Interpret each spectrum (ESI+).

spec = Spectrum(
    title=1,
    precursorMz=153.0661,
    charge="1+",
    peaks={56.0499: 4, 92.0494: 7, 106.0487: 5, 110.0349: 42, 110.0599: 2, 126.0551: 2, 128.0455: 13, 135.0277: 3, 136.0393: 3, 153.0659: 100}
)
C7H9N2O2+; most likely C7H8N2O2 as [M+H]+. No structure assigned. Observed at 27 s.

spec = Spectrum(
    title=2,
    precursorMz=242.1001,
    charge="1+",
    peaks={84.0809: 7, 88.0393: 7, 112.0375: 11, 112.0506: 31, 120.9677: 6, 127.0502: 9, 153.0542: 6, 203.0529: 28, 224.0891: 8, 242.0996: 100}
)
Tentative composition C9H17NNaO5+. This spectrum alone may not be enough to confirm it. Observed at 38 s.
Peak assignments: 84.0809: C5H10N+ | 88.0393: C3H6NO2+ | 112.0375: C3H7NNaO2+ | 153.0542: C8H9O3+ loss of CH8NNaO2 | 224.0891: C9H15NNaO4+ loss of H2O | 242.0996: precursor
Chance of each structure for C9H17NO5 [M+Na]+: pantothenic acid, CC(C)(CO)C(O)C(=O)NCCC(=O)O (0.45) | something else (0.55)

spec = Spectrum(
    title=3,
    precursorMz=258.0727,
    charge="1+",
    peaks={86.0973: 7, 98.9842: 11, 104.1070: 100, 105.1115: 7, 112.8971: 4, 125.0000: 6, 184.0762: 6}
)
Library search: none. Ranked ion formulas (unconfirmed): C7H17NO7P+, score 0.46. Low-mass fragments fit 104.1070 C5H14NO+, 86.0973 C5H12N+. Commonly read as 104.1070 (choline), though other structures fit. Observed at 40 s.

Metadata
Sample origin: Mus musculus
Acquired on: Q-Exactive
Preparation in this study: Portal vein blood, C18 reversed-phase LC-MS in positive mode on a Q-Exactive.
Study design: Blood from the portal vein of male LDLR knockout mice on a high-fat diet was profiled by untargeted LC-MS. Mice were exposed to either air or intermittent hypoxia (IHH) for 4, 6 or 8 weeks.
Genotype: LDLR knockout
Material: portal vein blood
Time: 4 weeks
Medium: high-fat diet
Treatment: air (control)
Latitude and longitude as deposited: 32.84 N, 117.26 W
Method: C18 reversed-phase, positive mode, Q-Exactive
Dataset: Mouse Blood Metabolites
Repository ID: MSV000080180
